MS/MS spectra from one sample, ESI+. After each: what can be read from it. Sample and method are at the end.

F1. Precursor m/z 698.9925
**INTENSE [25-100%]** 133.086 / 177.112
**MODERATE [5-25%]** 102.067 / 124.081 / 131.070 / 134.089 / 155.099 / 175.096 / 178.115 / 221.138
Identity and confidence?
By mass alone: 133.086 C6H13O3+, 131.070 C6H11O3+. No formula scored well. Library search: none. Retention 18.0 min.

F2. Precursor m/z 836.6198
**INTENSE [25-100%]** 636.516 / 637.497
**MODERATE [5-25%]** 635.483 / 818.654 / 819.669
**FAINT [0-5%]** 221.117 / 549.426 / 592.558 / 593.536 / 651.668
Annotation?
Best ion formula, uncertain: C41H88NO15+. What was isolated is the M+2 isotope of that ion. Retention 18.1 min.

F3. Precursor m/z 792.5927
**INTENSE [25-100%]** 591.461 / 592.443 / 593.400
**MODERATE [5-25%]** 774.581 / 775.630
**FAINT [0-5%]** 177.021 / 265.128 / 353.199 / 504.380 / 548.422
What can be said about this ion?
Best ion formula, uncertain: C39H84NO14+. What was isolated is the M+2 isotope of that ion. Retention 18.3 min.

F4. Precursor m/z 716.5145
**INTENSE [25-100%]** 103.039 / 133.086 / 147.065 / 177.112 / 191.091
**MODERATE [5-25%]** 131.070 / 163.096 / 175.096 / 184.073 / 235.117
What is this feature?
Likely formula C35H70O13 ([M+NH4]+, ion C35H74NO13+). Class: Carboxylic acids and derivatives. Retention 18.3 min.
Possible structures for C35H70O13 [M+NH4]+ (probability): CCCCCCCCCCCCCOCCOCCOCCOCCOCCOCCOCCOCCOCCOCCOCC(=O)O 29%; CCCCCCCCCCCCCOC(=O)COCCOCCOCCOCCOCCOCCOCCOCCOCCOCCO (in silico) 4%; CCCCCCCCCOCCOCCOCCOCCOCCOCCOCCOCCOCCOCCOCC(=O)OC(C)(C)C (in silico) 3%; something else 64%
Assigned peaks: 103.039: C4H7O3+; 131.070: C6H11O3+; 133.086: C6H13O3+; 147.065: C6H11O4+; 163.096: C7H15O4+; 175.096: C8H15O4+; 177.112: C8H17O4+; 184.073: C9H12O4+•; 191.091: C8H15O5+; 235.117: C10H19O6+

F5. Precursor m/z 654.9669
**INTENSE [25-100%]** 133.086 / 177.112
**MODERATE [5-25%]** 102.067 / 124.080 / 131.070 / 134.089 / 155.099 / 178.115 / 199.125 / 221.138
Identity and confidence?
By mass alone: 133.086 C6H13O3+, 131.070 C6H11O3+. No formula scored well. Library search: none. Retention 18.4 min.

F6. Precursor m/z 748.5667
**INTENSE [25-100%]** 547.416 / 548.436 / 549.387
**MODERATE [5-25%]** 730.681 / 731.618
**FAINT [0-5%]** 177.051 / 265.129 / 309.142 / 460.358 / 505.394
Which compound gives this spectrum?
Best ion formula, uncertain: C37H80NO13+. What was isolated is the M+2 isotope of that ion. Retention 18.5 min.

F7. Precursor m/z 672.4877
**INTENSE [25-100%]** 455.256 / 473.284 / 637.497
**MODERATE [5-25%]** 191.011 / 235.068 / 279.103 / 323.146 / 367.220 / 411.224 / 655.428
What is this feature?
The ion is C33H70NO12+. A better scan would help confirm this. Some main peaks are unassigned, so the spectrum may be mixed. Retention 18.5 min.

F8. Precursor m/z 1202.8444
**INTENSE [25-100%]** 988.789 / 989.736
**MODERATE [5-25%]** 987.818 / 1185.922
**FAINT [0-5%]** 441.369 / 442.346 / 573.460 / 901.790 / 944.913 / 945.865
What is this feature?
Likely formula C62H111N11O12 ([M+H]+, ion C62H112N11O12+). Class: Peptidomimetics. Retention 18.7 min.
Possible structures for C62H111N11O12 [M+H]+ (probability): Isocyclosporin A, CC=CCC(C)C1OC(=O)C(C(C)C)N(C)C(=O)C(CC(C)C)N(C)C(=O)C(CC(C)C)N(C)C(=O)C(C)NC(=O)C(C)NC(=O)C(CC(C)C)N(C)C(=O)C(C(C)C)NC(=O)C(CC(C)C)N(C)C(=O)CN(C)C(=O)C(CC)NC(=O)C1NC 7%; CC=CCC(C)C(O)C1C(=O)NC(CC)C(=O)N(C)CC(=O)N(C)C(C(C)CC)C(=O)NC(C(C)C)C(=O)N(C)C(CC(C)C)C(=O)NC(C)C(=O)NC(C)C(=O)N(C)C(CC(C)C)C(=O)N(C)C(CC(C)C)C(=O)N(C)C(C(C)C)C(=O)N1C 3%; something else 90%

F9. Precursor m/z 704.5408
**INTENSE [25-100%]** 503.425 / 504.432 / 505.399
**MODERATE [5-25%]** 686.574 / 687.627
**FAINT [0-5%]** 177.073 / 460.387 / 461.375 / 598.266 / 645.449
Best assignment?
Best ion formula, uncertain: C35H76NO12+. What was isolated is the M+2 isotope of that ion. Retention 18.8 min.

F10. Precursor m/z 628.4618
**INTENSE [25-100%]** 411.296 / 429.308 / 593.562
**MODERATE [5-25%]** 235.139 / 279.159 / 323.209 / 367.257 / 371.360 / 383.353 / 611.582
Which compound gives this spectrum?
The ion is C31H66NO11+. A better scan would help confirm this. Retention 18.8 min.

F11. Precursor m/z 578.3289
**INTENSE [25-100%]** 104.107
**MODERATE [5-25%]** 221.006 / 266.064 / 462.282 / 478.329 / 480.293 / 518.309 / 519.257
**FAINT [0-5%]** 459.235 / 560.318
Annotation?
By mass alone: 104.107 C5H14NO+. Formula candidates: C29H49NNaO9+ (97% of fragment height). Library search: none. Retention 18.9 min.

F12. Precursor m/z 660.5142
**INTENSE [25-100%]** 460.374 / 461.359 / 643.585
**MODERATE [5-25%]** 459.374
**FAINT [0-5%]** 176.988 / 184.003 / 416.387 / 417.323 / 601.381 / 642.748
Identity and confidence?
Best ion formula, uncertain: C33H72NO11+. What was isolated is the M+2 isotope of that ion. Retention 19.3 min.

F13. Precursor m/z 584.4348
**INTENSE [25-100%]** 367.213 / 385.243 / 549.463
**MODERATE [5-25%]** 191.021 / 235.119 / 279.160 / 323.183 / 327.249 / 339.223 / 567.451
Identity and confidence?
The ion is C29H62NO10+. A better scan would help confirm this. Some main peaks are unassigned, so the spectrum may be mixed. Retention 19.3 min.

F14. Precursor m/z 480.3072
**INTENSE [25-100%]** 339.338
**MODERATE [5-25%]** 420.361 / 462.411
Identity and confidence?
Best ion formula, uncertain: C23H47NO7P+. A better scan would help confirm this. Some main peaks are unassigned, so the spectrum may be mixed. Retention 19.4 min.

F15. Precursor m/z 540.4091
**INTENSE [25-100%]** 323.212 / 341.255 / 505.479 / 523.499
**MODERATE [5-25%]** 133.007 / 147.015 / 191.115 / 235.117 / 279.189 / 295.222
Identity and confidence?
The ion is C27H58NO9+. A better scan would help confirm this. Retention 19.5 min.

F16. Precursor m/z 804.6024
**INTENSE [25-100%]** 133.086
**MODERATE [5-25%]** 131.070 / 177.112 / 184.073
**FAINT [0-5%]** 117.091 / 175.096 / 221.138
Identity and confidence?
[M+NH4]+ of C40H82O14; a weak lead is CCCCCCCCCCCCCCOCCOCCOCCOCCOCCOCCOCCOCCOCCOCCOCCOCCOCCO or something close to it. Class: Organooxygen compounds. Retention 20.2 min.
Possible structures for C40H82O14 [M+NH4]+ (probability): CCCCCCCCCCCCCCOCCOCCOCCOCCOCCOCCOCCOCCOCCOCCOCCOCCOCCO 51%; something else 49%
Assigned peaks: 131.070: C6H11O3+; 133.086: C6H13O3+; 177.112: C8H17O4+; 184.073: C9H12O4+•

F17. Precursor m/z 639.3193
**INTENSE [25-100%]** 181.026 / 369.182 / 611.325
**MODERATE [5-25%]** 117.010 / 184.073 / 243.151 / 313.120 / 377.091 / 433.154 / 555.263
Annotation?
Losses from the precursor: CO to 611.325. Formula candidates: C33H53O8P2+ (100% of fragment height). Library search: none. Retention 20.2 min.

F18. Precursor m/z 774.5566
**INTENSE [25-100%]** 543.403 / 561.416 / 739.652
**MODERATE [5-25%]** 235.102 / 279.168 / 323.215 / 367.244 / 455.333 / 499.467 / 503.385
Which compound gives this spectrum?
The ion is C38H80NO14+. A better scan would help confirm this. Retention 20.4 min.

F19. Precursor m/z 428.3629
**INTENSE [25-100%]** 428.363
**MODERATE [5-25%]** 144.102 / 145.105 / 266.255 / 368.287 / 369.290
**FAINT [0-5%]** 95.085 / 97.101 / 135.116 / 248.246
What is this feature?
Losses from the precursor: C3H9N to 369.290. By mass alone: 144.102 C7H14NO2+, 135.116 C10H15+, 97.101 C7H13+, 95.085 C7H11+. No formula scored well. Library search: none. Retention 20.4 min.

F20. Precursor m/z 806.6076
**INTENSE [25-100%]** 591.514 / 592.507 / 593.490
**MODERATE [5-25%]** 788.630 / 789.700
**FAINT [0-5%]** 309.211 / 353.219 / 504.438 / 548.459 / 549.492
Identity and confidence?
Best ion formula, uncertain: C40H86NO14+. What was isolated is the M+2 isotope of that ion. Retention 20.5 min.

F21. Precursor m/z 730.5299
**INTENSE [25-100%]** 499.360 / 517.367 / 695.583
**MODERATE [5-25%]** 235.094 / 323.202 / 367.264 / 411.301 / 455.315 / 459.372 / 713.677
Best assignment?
The ion is C36H76NO13+. A better scan would help confirm this. Retention 20.6 min.

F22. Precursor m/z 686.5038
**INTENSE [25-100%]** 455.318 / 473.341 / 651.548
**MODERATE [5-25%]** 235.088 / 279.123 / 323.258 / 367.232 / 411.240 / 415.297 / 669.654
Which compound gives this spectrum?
The ion is C34H72NO12+. A better scan would help confirm this. Retention 20.8 min.

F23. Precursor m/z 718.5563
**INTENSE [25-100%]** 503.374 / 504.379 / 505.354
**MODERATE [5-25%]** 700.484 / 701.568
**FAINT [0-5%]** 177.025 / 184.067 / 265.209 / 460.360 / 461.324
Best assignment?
Best ion formula, uncertain: C36H78NO12+. What was isolated is the M+2 isotope of that ion. Retention 20.9 min.

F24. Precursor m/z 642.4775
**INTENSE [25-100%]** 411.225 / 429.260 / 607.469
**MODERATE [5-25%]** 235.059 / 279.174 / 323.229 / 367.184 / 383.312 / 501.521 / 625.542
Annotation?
The ion is C32H68NO11+. A better scan would help confirm this. Retention 21.0 min.

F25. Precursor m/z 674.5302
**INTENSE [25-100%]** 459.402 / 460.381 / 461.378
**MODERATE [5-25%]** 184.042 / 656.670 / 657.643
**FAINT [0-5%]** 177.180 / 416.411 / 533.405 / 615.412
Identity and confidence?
Best ion formula, uncertain: C34H74NO11+. What was isolated is the M+2 isotope of that ion. Retention 21.2 min.

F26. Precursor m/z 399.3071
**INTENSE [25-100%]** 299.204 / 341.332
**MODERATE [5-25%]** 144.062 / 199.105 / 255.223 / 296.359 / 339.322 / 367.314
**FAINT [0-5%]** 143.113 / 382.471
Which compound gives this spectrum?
The ion is C21H44NaO5+. Another ion of the same compound would help confirm this. Some main peaks are unassigned, so the spectrum may be mixed. Retention 21.2 min.

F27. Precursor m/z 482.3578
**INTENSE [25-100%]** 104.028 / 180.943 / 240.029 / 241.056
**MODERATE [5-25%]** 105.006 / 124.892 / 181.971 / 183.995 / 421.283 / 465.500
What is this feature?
The ion is C24H53NO6P+. A better scan would help confirm this. Retention 21.3 min.

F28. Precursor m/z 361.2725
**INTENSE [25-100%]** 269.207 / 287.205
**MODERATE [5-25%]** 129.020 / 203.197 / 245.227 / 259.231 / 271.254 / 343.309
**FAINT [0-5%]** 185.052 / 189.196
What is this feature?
Best ion formula, uncertain: C23H37O3+. Some main peaks are unassigned, so the spectrum may be mixed. Retention 21.4 min.

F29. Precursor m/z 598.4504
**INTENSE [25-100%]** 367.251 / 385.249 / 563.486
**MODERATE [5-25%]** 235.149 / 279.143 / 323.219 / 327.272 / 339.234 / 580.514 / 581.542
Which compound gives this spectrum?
The ion is C30H64NO10+. A better scan would help confirm this. Some main peaks are unassigned, so the spectrum may be mixed. Retention 21.4 min.

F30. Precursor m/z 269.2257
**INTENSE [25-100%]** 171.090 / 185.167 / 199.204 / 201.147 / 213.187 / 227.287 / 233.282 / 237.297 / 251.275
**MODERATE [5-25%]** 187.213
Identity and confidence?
No formula scored well. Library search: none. Retention 21.6 min.

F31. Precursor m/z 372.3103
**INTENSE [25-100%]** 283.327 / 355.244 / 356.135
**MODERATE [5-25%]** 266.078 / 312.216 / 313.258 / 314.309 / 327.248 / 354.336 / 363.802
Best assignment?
Best ion formula, uncertain: C21H42NO4+. Some main peaks are unassigned, so the spectrum may be mixed. Retention 21.6 min.

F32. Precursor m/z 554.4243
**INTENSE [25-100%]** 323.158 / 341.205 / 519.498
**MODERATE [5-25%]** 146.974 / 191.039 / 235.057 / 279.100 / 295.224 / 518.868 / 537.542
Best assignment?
The ion is C28H60NO9+. A better scan would help confirm this. Some main peaks are unassigned, so the spectrum may be mixed. Retention 21.7 min.

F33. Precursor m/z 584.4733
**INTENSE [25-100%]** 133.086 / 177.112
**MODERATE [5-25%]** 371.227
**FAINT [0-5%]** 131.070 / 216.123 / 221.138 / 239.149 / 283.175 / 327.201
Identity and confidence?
Best ion formula, uncertain: C30H66NO9+. Class: Organooxygen compounds. Retention 21.7 min.
Possible structures for C30H62O9 [M+NH4]+ (probability): CCCCCCCCCCCCCCOCCOCCOCCOCCOCCOCCOCCOCCO 47%; something else 53%
Assigned peaks: 133.086: C6H13O3+; 177.112: C8H17O4+; 221.138: C10H21O5+; 327.201: C14H31O8+; 371.227: C16H35O9+

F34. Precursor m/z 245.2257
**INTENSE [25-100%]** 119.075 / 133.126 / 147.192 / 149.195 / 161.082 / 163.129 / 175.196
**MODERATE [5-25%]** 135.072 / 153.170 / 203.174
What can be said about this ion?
The ion is C18H29+. A better scan would help confirm this. Some main peaks are unassigned, so the spectrum may be mixed. Retention 22.0 min.

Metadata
Species: Papio anubis
Acquired on: LTQ Orbitrap Velos (Thermo Scientific)
Material: fetal cardiac tissue
Study: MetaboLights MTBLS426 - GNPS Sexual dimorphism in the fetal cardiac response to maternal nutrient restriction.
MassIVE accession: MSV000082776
